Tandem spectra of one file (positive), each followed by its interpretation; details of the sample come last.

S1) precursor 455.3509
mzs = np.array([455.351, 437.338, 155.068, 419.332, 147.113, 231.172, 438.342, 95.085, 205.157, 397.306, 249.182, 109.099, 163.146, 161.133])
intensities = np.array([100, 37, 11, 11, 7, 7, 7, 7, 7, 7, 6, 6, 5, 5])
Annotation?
Likely formula C30H46O3 ([M+H]+, ion C30H47O3+). Eluted at 10.5 min.
Assigned peaks: 455.351 C30H47O3+ (precursor) | 437.338 C30H45O2+ (loss of H2O) | 419.332 C30H43O+ (loss of 2 H2O) | 397.306 C27H41O2+ (loss of C3H6O) | 249.182 C16H25O2+ | 231.172 C16H23O+ | 205.157 C14H21O+ | 163.146 C12H19+ | 155.068 C8H11O3+ | 109.099 C8H13+ | 95.085 C7H11+

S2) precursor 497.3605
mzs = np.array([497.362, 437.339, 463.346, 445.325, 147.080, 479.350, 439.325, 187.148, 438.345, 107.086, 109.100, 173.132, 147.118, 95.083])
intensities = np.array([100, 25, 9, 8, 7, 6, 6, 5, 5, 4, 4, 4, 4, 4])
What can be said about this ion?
Ion formula C32H49O4+; adduct and structure open. This scan alone may not settle the call. Eluted at 10.6 min.
Assigned peaks: 497.362 C32H49O4+ (precursor) | 479.350 C32H47O3+ (loss of H2O) | 437.339 C30H45O2+ (loss of C2H4O2) | 187.148 C14H19+ | 173.132 C13H17+ | 147.118 C11H15+ | 147.080 C10H11O+ | 109.100 C8H13+ | 107.086 C8H11+

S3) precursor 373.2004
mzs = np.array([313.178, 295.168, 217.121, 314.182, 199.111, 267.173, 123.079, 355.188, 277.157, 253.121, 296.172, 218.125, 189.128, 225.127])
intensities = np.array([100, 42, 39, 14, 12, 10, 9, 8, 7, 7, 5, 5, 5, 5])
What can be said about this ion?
Likely formula C22H28O5 ([M+H]+, ion C22H29O5+). Eluted at 10.6 min.
Assigned peaks: 355.188 C22H27O4+ (loss of H2O) | 313.178 C20H25O3+ (loss of C2H4O2) | 295.168 C20H23O2+ (loss of C2H6O3) | 277.157 C20H21O+ (loss of C2H8O4) | 267.173 C19H23O+ | 253.121 C17H17O2+ | 225.127 C16H17O+ | 217.121 C14H17O2+ | 199.111 C14H15O+ | 189.128 C13H17O+ | 123.079 C8H11O+

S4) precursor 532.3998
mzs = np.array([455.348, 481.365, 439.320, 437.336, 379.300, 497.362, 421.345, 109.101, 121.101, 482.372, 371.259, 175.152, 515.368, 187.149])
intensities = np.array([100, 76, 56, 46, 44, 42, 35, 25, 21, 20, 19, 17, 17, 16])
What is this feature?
Likely formula C32H50O5 ([M+NH4]+, ion C32H54NO5+). Eluted at 10.7 min.
Assigned peaks: 515.368 C32H51O5+ (loss of NH3) | 497.362 C32H49O4+ (loss of H2O + NH3) | 455.348 C30H47O3+ (loss of C2H7NO2) | 439.320 C29H43O3+ (loss of C3H11NO2) | 437.336 C30H45O2+ (loss of C2H9NO3) | 421.345 C30H45O+ | 371.259 C24H35O3+ | 187.149 C14H19+ | 109.101 C8H13+

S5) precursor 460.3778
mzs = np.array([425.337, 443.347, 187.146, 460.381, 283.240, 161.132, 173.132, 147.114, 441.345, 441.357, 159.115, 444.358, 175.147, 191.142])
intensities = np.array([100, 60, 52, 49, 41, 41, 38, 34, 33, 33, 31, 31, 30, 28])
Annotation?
Best ion formula, uncertain: C29H50NO3+. Eluted at 10.8 min.
Assigned peaks: 460.381 C29H50NO3+ (precursor) | 443.347 C29H47O3+ (loss of NH3) | 425.337 C29H45O2+ (loss of H2O + NH3) | 283.240 C21H31+ | 191.142 C13H19O+ | 187.146 C14H19+ | 175.147 C13H19+ | 173.132 C13H17+ | 159.115 C12H15+

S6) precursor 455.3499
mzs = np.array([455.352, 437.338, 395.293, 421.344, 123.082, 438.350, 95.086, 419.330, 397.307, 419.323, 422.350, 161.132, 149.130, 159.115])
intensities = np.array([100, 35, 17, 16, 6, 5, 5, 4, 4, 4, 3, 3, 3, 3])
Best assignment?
Best ion formula, uncertain: C30H47O3+. Eluted at 10.9 min.
Assigned peaks: 455.352 C30H47O3+ (precursor) | 437.338 C30H45O2+ (loss of H2O) | 419.330 C30H43O+ (loss of 2 H2O) | 397.307 C27H41O2+ (loss of C3H6O) | 395.293 C27H39O2+ (loss of C3H8O) | 159.115 C12H15+ | 123.082 C8H11O+ | 95.086 C7H11+

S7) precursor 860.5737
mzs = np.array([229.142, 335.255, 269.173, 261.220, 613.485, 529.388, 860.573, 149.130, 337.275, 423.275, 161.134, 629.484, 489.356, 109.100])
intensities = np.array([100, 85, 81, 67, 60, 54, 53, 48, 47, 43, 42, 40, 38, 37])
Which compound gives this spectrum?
No confident formula. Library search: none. Eluted at 10.9 min.

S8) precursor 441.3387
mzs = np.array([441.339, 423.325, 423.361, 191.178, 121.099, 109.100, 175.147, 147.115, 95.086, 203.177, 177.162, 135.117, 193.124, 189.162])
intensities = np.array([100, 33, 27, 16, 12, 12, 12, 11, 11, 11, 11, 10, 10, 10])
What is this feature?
Best ion formula, uncertain: C29H45O3+. Eluted at 11.0 min.
Assigned peaks: 441.339 C29H45O3+ (precursor) | 423.325 C29H43O2+ (loss of H2O) | 203.177 C15H23+ | 191.178 C14H23+ | 189.162 C14H21+ | 177.162 C13H21+ | 175.147 C13H19+ | 147.115 C11H15+ | 135.117 C10H15+ | 109.100 C8H13+ | 95.086 C7H11+

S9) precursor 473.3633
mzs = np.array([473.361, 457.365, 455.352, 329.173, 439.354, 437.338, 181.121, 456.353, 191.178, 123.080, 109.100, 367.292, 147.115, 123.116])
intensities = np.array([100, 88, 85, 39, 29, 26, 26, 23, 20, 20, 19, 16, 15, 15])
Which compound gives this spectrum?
Ion formula C30H49O4+; adduct and structure open. This ion alone may not settle the call. Eluted at 11.0 min.
Assigned peaks: 473.361 C30H49O4+ (precursor) | 455.352 C30H47O3+ (loss of H2O) | 437.338 C30H45O2+ (loss of 2 H2O) | 191.178 C14H23+ | 181.121 C11H17O2+ | 147.115 C11H15+ | 123.116 C9H15+ | 123.080 C8H11O+ | 109.100 C8H13+

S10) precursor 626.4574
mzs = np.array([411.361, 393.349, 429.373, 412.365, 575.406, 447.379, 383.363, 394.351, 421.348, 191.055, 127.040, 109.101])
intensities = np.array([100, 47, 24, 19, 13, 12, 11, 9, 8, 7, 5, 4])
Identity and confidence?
Likely formula C35H60O8 ([M+NH4]+, ion C35H64NO8+). Much of the strong signal is not assigned to this ion. Eluted at 11.0 min.

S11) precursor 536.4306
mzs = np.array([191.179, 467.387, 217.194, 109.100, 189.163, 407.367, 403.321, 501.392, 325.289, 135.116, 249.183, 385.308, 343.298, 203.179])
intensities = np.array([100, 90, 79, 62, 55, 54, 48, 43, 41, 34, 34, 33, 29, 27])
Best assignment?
Tentatively Aglaiabbreviatin F, CC(=O)OC1CCC2(C)C(CCC3(C)C2CCC2C(C(C)(O)CC=CC(C)(C)OO)CCC23C)C1(C)C or a related isomer (C32H54O5, [M+NH4]+). Class: Prenol lipids. Eluted at 11.2 min.
Structure candidates for C32H54O5 [M+NH4]+, most likely first: Aglaiabbreviatin F, CC(=O)OC1CCC2(C)C(CCC3(C)C2CCC2C(C(C)(O)CC=CC(C)(C)OO)CCC23C)C1(C)C 0.33 | none of these 0.67
Assigned peaks: 501.392 C32H53O4+ (loss of H2O + NH3) | 407.367 C30H47+ | 403.321 C26H43O3+ | 343.298 C24H39O+ | 249.183 C16H25O2+ | 217.194 C16H25+ | 203.179 C15H23+ | 191.179 C14H23+ | 189.163 C14H21+ | 135.116 C10H15+ | 109.100 C8H13+

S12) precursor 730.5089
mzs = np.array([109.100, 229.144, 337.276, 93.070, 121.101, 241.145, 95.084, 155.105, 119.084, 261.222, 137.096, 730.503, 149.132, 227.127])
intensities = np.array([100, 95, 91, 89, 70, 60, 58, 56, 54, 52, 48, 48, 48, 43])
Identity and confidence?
No confident formula. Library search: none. Eluted at 11.2 min.

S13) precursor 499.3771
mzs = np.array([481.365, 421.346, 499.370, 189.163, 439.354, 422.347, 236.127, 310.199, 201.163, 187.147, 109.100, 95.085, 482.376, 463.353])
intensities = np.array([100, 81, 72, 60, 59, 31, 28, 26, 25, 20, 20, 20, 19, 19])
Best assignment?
Losses from the precursor: H2O to 481.365, 2 H2O to 463.353, C2H4O2 to 439.354. Tentative formulas, best first: C27H51N2O6+ 0.41. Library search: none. Eluted at 11.2 min.

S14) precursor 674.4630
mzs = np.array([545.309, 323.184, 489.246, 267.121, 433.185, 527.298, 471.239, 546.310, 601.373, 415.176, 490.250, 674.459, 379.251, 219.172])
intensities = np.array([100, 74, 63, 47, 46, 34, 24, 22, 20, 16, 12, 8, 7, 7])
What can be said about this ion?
Tentatively CC(C)(C)c1cc(CCC(=O)OCC(CO)(CO)COC(=O)CCc2cc(C(C)(C)C)c(O)c(C(C)(C)C)c2)cc(C(C)(C)C)c1O or a related isomer (C39H60O8, [M+NH4]+). Class: Benzene and substituted derivatives. Eluted at 11.3 min.
Structure candidates for C39H60O8 [M+NH4]+, most likely first: CC(C)(C)c1cc(CCC(=O)OCC(CO)(CO)COC(=O)CCc2cc(C(C)(C)C)c(O)c(C(C)(C)C)c2)cc(C(C)(C)C)c1O 0.43 | none of these 0.57
Assigned peaks: 674.459 C39H64NO8+ (precursor) | 601.373 C35H53O8+ (loss of C4H11N) | 545.309 C31H45O8+ | 489.246 C27H37O8+ | 433.185 C23H29O8+ | 323.184 C18H27O5+ | 267.121 C14H19O5+ | 219.172 C15H23O+

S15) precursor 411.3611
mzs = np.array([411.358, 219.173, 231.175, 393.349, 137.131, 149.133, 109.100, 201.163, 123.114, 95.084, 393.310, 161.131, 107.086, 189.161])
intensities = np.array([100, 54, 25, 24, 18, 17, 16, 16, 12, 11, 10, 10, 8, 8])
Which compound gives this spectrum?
Likely formula C29H46O ([M+H]+, ion C29H47O+). Eluted at 11.3 min.
Assigned peaks: 411.358 C29H47O+ (precursor) | 393.349 C29H45+ (loss of H2O) | 231.175 C16H23O+ | 219.173 C15H23O+ | 201.163 C15H21+ | 189.161 C14H21+ | 137.131 C10H17+ | 109.100 C8H13+ | 107.086 C8H11+ | 95.084 C7H11+

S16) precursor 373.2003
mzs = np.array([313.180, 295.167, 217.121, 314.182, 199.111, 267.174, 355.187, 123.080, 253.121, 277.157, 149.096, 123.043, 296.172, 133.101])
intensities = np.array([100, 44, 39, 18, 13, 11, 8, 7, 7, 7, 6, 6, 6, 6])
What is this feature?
Likely formula C22H28O5 ([M+H]+, ion C22H29O5+). Eluted at 11.4 min.
Assigned peaks: 355.187 C22H27O4+ (loss of H2O) | 313.180 C20H25O3+ (loss of C2H4O2) | 295.167 C20H23O2+ (loss of C2H6O3) | 277.157 C20H21O+ (loss of C2H8O4) | 267.174 C19H23O+ | 253.121 C17H17O2+ | 217.121 C14H17O2+ | 199.111 C14H15O+ | 149.096 C10H13O+ | 123.080 C8H11O+ | 123.043 C7H7O2+

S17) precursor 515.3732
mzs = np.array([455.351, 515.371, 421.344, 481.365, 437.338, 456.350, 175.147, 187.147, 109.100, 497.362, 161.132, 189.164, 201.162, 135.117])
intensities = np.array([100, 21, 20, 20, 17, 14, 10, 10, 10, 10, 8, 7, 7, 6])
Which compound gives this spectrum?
Likely formula C32H50O5 ([M+H]+, ion C32H51O5+). Eluted at 11.5 min.
Assigned peaks: 515.371 C32H51O5+ (precursor) | 497.362 C32H49O4+ (loss of H2O) | 455.351 C30H47O3+ (loss of C2H4O2) | 437.338 C30H45O2+ (loss of C2H6O3) | 421.344 C30H45O+ (loss of C2H6O4) | 201.162 C15H21+ | 189.164 C14H21+ | 187.147 C14H19+ | 175.147 C13H19+ | 135.117 C10H15+ | 109.100 C8H13+

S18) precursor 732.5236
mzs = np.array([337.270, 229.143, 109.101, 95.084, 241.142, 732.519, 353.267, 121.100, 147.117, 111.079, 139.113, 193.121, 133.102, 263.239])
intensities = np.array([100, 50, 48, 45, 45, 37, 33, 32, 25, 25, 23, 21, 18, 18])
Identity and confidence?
No confident formula. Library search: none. Eluted at 11.6 min.

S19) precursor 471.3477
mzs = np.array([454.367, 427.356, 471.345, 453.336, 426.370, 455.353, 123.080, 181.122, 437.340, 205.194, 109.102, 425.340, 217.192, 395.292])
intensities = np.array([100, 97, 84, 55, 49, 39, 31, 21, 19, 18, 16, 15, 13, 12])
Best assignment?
Likely formula C30H46O4 ([M+H]+, ion C30H47O4+). Eluted at 11.7 min.
Assigned peaks: 471.345 C30H47O4+ (precursor) | 453.336 C30H45O3+ (loss of H2O) | 427.356 C29H47O2+ (loss of CO2) | 425.340 C29H45O2+ (loss of CH2O2) | 395.292 C27H39O2+ (loss of C3H8O2) | 217.192 C16H25+ | 205.194 C15H25+ | 181.122 C11H17O2+ | 123.080 C8H11O+ | 109.102 C8H13+

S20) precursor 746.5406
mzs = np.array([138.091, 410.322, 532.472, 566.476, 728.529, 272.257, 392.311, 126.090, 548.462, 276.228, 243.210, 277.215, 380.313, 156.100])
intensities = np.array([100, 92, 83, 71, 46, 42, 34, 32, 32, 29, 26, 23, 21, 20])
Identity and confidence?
A weak lead: HexCer 34:2;O5, C40H75NO11, [M+H]+. Eluted at 11.8 min.
Assigned peaks: 728.529 C40H74NO10+ (loss of H2O) | 566.476 C34H64NO5+ | 548.462 C34H62NO4+ | 532.472 C34H62NO3+ | 410.322 C24H44NO4+ | 380.313 C23H42NO3+ | 277.215 C18H29O2+ | 272.257 C16H34NO2+ | 243.210 C18H27+ | 156.100 C8H14NO2+ | 138.091 C8H12NO+ | 126.090 C7H12NO+

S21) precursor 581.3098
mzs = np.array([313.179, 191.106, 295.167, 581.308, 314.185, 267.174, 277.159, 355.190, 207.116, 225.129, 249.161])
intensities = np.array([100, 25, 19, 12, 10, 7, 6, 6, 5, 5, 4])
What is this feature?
Likely formula C34H44O8 ([M+H]+, ion C34H45O8+). Eluted at 11.8 min.
Assigned peaks: 581.308 C34H45O8+ (precursor) | 355.190 C22H27O4+ | 313.179 C20H25O3+ | 295.167 C20H23O2+ | 277.159 C20H21O+ | 267.174 C19H23O+ | 249.161 C19H21+ | 225.129 C16H17O+ | 207.116 C16H15+ | 191.106 C12H15O2+

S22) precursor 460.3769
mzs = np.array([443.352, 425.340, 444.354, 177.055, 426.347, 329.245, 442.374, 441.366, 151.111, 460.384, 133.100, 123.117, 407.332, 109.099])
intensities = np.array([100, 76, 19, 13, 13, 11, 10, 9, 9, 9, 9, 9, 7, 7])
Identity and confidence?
Likely formula C29H46O3 ([M+NH4]+, ion C29H50NO3+). Eluted at 11.8 min.
Assigned peaks: 443.352 C29H47O3+ (loss of NH3) | 425.340 C29H45O2+ (loss of H2O + NH3) | 407.332 C29H43O+ (loss of 2 H2O + NH3) | 329.245 C22H33O2+ | 177.055 C10H9O3+ | 151.111 C10H15O+ | 123.117 C9H15+ | 109.099 C8H13+

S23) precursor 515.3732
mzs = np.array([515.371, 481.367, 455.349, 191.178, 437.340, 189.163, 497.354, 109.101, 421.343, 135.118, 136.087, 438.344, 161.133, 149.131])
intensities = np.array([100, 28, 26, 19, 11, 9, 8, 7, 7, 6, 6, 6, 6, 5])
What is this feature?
Best ion formula, uncertain: C32H51O5+. This scan alone may not settle the call. Eluted at 12.0 min.
Assigned peaks: 515.371 C32H51O5+ (precursor) | 455.349 C30H47O3+ (loss of C2H4O2) | 437.340 C30H45O2+ (loss of C2H6O3) | 421.343 C30H45O+ (loss of C2H6O4) | 191.178 C14H23+ | 189.163 C14H21+ | 135.118 C10H15+ | 109.101 C8H13+

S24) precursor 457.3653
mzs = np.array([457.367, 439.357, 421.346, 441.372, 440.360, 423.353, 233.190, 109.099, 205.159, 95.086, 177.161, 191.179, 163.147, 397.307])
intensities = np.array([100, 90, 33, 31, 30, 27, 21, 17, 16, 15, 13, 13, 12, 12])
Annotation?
Likely formula C30H48O3 ([M+H]+, ion C30H49O3+). Eluted at 12.2 min.
Assigned peaks: 457.367 C30H49O3+ (precursor) | 439.357 C30H47O2+ (loss of H2O) | 421.346 C30H45O+ (loss of 2 H2O) | 397.307 C27H41O2+ (loss of C3H8O) | 233.190 C16H25O+ | 205.159 C14H21O+ | 191.179 C14H23+ | 163.147 C12H19+ | 109.099 C8H13+ | 95.086 C7H11+

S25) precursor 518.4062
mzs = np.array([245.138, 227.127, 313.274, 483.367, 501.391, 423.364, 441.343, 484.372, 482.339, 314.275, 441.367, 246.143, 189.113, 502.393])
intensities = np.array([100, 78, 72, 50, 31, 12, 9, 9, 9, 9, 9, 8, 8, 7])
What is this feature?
Best ion formula, uncertain: C28H56NO7+. Eluted at 12.3 min.
Assigned peaks: 483.367 C28H51O6+ (loss of H2O + NH3) | 313.274 C19H37O3+ | 245.138 C12H21O5+ | 227.127 C12H19O4+ | 189.113 C9H17O4+

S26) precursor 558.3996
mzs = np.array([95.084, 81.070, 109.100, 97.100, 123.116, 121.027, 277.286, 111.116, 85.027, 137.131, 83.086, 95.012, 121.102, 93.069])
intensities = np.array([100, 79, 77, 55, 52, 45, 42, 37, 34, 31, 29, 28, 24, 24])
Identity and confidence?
Best ion formula, uncertain: C30H56NO8+. Eluted at 12.3 min.
Assigned peaks: 277.286 C20H37+ | 137.131 C10H17+ | 123.116 C9H15+ | 121.027 C7H5O2+ | 111.116 C8H15+ | 109.100 C8H13+ | 97.100 C7H13+ | 95.084 C7H11+ | 95.012 C5H3O2+ | 93.069 C7H9+ | 85.027 C4H5O2+ | 83.086 C6H11+ | 81.070 C6H9+

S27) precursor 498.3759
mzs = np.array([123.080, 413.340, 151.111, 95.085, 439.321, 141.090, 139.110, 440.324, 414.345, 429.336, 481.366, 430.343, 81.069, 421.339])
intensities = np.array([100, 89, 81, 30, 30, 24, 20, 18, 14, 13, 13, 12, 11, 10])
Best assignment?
Best ion formula, uncertain: C28H52NO6+. This scan alone may not settle the call. Eluted at 12.5 min.
Assigned peaks: 151.111 C10H15O+ | 141.090 C8H13O2+ | 139.110 C9H15O+ | 123.080 C8H11O+ | 95.085 C7H11+ | 81.069 C6H9+

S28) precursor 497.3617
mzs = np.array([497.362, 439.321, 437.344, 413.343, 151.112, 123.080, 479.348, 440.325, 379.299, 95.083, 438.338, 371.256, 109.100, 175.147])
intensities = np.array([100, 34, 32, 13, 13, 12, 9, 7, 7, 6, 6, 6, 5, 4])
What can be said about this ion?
Best ion formula, uncertain: C32H49O4+. This scan alone may not settle the call. Eluted at 12.5 min.
Assigned peaks: 497.362 C32H49O4+ (precursor) | 479.348 C32H47O3+ (loss of H2O) | 439.321 C29H43O3+ (loss of C3H6O) | 437.344 C30H45O2+ (loss of C2H4O2) | 413.343 C28H45O2+ (loss of C4H4O2) | 379.299 C27H39O+ | 371.256 C24H35O3+ | 175.147 C13H19+ | 151.112 C10H15O+ | 123.080 C8H11O+ | 109.100 C8H13+

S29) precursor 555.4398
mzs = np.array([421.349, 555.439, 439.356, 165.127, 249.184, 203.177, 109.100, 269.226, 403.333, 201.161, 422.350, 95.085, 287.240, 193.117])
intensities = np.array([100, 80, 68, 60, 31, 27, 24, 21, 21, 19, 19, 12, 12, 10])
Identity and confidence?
Best ion formula, uncertain: C36H59O4+. Eluted at 12.6 min.
Assigned peaks: 555.439 C36H59O4+ (precursor) | 439.356 C30H47O2+ | 421.349 C30H45O+ | 287.240 C20H31O+ | 269.226 C20H29+ | 249.184 C16H25O2+ | 203.177 C15H23+ | 201.161 C15H21+ | 165.127 C11H17O+ | 109.100 C8H13+ | 95.085 C7H11+

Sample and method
Organism: Euphorbia milii
Acquired on: Maxis II q-TOF
Study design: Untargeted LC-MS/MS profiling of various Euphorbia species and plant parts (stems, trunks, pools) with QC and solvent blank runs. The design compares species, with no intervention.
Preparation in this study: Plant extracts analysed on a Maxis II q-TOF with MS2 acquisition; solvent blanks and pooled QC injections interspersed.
Data set: Various plant parts
